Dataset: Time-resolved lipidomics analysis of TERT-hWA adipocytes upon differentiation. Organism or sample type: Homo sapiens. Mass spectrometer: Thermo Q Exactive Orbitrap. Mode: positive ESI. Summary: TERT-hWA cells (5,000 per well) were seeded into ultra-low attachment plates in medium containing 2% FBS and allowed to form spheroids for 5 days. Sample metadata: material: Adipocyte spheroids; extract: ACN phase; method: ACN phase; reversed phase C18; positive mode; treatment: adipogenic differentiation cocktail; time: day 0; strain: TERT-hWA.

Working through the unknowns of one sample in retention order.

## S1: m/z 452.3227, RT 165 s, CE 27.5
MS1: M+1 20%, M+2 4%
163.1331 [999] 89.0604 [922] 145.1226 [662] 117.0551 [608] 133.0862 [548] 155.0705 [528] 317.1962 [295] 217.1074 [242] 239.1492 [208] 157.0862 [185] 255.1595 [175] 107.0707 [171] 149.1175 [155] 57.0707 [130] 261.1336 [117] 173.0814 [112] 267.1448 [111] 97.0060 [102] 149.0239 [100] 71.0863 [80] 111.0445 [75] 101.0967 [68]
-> [M+NH4]+ of C22H42O8, probably Bis[2-(2-butoxyethoxy)ethyl] hexandioate, CCCCOCCOCCOC(=O)CCCCC(=O)OCCOCCOCCCC. (p = 0.71).
Ranked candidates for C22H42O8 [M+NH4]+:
71% Bis[2-(2-butoxyethoxy)ethyl] hexandioate, CCCCOCCOCCOC(=O)CCCCC(=O)OCCOCCOCCCC
29% not listed

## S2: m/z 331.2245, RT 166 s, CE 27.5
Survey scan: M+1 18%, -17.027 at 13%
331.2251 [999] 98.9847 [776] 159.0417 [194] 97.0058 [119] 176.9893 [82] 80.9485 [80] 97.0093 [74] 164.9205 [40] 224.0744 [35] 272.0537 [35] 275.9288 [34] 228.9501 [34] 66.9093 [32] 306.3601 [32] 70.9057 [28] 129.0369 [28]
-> C19H32NaO3+; most likely C19H32O3 as [M+Na]+. No structure assigned. This ion alone may not settle the call. (p = 0.87)

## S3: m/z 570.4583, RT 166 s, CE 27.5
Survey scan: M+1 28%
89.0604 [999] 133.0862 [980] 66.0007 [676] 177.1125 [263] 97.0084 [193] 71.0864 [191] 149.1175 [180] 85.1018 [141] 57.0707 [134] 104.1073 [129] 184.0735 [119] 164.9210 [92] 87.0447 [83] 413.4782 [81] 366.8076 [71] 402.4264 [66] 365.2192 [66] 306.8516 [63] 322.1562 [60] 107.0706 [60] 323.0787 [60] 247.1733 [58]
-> C29H64NO9+; most likely C29H60O9 as [M+NH4]+. No structure assigned. (p = 0.85).
Ranked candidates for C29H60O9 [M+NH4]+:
42% CCCCCCCCCCCCCOCCOCCOCCOCCOCCOCCOCCOCCO
6% CC(C)CCCCCCCCCCOCCOCCOCCOCCOCCOCCOCCOCCO
5% CCCCCCCCCCCC(C)OCCOCCOCCOCCOCCOCCOCCOCCO
47% not listed

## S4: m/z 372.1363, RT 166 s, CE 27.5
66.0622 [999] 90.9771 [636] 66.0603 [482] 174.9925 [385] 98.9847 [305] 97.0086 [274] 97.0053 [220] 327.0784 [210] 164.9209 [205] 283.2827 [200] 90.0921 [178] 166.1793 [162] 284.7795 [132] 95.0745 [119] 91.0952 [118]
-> Small ions: 90.0921 C4H12NO+. The spectrum may be mixed.

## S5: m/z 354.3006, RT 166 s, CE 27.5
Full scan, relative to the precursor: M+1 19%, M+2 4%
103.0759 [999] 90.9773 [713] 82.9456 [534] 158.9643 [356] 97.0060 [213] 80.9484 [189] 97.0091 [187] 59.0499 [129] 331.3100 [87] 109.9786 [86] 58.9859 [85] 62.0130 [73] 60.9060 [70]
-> Ion formula probably C21H40NO3+. A better scan would help confirm this. Much of the strong signal is not assigned to this ion.

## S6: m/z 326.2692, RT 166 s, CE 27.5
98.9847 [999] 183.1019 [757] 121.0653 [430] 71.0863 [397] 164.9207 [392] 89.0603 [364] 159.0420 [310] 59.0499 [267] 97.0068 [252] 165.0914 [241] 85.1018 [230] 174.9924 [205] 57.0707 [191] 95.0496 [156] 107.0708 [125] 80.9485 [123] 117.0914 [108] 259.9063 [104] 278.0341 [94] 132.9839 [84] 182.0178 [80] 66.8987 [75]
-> C19H36NO3+; most likely C19H32O3 as [M+NH4]+. No structure assigned. (p = 0.95) The spectrum may be mixed.
Ranked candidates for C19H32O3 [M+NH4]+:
15% 2-[2-[4-(2-methyloctan-2-yl)phenoxy]ethoxy]ethanol, CCCCCCC(C)(C)c1ccc(OCCOCCO)cc1
7% 2-[2-(4-nonylphenoxy)ethoxy]ethanol, CCCCCCCCCc1ccc(OCCOCCO)cc1
3% 2-[2-(4-nonan-2-ylphenoxy)ethoxy]ethanol, CCCCCCCC(C)c1ccc(OCCOCCO)cc1
75% not listed

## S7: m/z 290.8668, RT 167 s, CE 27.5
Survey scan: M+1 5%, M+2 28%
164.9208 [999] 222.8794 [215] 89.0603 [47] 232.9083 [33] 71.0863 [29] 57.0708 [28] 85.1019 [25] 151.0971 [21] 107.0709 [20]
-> Reads as inorganic or metal-containing ion. (p = 0.80)

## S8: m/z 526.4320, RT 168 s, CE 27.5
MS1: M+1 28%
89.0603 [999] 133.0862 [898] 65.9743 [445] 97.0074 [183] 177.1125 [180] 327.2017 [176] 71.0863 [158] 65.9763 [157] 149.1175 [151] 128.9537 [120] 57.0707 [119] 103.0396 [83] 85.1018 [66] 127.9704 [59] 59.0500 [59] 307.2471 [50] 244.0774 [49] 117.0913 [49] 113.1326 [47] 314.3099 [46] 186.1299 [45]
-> C27H60NO8+; most likely C27H56O8 as [M+NH4]+. No structure assigned. Class: Organooxygen compounds. (p = 0.88).
Ranked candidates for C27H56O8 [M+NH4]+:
26% CCCCCCCCCCCCCOCCOCCOCCOCCOCCOCCOCCO
7% CC(C)CCCCCCCCCCOCCOCCOCCOCCOCCOCCOCCO
4% CCCCCCCCCCCC(C)OCCOCCOCCOCCOCCOCCOCCO (in silico)
63% not listed

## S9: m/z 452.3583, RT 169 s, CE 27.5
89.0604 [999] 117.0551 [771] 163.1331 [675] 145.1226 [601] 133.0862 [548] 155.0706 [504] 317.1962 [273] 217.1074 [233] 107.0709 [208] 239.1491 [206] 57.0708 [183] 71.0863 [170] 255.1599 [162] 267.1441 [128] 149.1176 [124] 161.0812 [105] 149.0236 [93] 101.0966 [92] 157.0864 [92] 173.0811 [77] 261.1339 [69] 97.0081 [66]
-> Tentatively CCCCCCCOCCOCCOCCOCCOCCOC(=O)CCCCC or a related isomer (C23H46O7, [M+NH4]+). (p = 0.51) The spectrum may be mixed.

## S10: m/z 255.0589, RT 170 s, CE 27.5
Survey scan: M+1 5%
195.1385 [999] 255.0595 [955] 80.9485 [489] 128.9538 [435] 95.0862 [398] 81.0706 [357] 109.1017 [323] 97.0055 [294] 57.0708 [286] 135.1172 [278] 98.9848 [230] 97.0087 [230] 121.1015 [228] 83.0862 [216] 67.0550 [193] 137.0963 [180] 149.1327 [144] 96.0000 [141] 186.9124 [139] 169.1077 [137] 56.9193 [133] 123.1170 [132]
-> No confident match or formula.

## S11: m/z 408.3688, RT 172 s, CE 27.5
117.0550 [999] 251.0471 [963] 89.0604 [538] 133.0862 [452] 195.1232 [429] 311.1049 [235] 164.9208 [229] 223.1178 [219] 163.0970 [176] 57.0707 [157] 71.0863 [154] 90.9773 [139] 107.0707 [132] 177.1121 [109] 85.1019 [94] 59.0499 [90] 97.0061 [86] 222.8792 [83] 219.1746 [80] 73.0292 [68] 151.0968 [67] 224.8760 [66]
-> Ion formula probably C22H50NO5+. The call may need more than this one scan. (p = 0.73) The spectrum may be mixed.
Ranked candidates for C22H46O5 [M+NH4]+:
19% 2-[2-[2-(2-tetradecoxyethoxy)ethoxy]ethoxy]ethanol, CCCCCCCCCCCCCCOCCOCCOCCOCCO
81% not listed

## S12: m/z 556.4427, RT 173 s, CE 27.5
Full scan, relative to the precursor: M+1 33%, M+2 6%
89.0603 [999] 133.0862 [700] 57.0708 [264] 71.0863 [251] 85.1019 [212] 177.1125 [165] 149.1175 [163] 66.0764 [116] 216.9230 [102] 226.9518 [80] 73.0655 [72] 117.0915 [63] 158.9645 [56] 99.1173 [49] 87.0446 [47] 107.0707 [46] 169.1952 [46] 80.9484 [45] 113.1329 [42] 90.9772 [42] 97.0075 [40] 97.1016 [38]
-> Likely Octaethylene glycol monododecyl ether, CCCCCCCCCCCCOCCOCCOCCOCCOCCOCCOCCOCCO or a close isomer (C28H58O9, [M+NH4]+). Class: Organooxygen compounds. (p = 0.72).
Ranked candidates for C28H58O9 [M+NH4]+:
72% Octaethylene glycol monododecyl ether, CCCCCCCCCCCCOCCOCCOCCOCCOCCOCCOCCOCCO
28% not listed

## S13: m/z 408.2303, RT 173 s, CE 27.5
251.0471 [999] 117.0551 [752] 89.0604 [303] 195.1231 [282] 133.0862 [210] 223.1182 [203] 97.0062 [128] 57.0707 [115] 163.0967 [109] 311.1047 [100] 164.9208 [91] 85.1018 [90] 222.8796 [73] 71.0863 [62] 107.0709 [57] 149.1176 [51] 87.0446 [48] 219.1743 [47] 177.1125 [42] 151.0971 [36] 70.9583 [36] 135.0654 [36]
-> Small ions: 163.0967 C7H15O4+, 133.0862 C6H13O3+, 117.0551 C5H9O3+, 89.0604 C4H9O2+, 85.1018 C6H13+. Often a marker: 133.0862 (polyethylene glycol unit), 89.0604 (polyethylene glycol unit); isomers are possible. The spectrum may be mixed.

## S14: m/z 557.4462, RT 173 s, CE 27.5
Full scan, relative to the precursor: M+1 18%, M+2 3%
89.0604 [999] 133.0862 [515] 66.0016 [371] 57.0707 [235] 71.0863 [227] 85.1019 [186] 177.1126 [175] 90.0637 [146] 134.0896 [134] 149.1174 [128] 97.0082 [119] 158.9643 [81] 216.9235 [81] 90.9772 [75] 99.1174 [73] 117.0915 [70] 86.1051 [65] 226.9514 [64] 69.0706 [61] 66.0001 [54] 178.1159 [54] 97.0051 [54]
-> C28H62NO9+; most likely C28H58O9 as [M+NH4]+. No structure assigned. The selected precursor is its M+1 isotope peak. (p = 0.93)

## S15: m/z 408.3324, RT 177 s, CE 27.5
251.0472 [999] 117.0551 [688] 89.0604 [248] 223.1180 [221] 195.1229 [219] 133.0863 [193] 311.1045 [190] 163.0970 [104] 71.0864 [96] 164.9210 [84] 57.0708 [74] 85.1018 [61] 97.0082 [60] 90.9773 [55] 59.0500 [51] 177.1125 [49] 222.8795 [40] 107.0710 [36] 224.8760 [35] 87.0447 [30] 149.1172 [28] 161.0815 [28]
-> C21H46NO6+; most likely C21H42O6 as [M+NH4]+. No structure assigned. Class: Carboxylic acids and derivatives. (p = 0.81) The spectrum may be mixed.
Ranked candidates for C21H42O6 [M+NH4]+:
43% methyl 2-[2-[2-(2-dodecoxyethoxy)ethoxy]ethoxy]acetate, CCCCCCCCCCCCOCCOCCOCCOCC(=O)OC
57% not listed
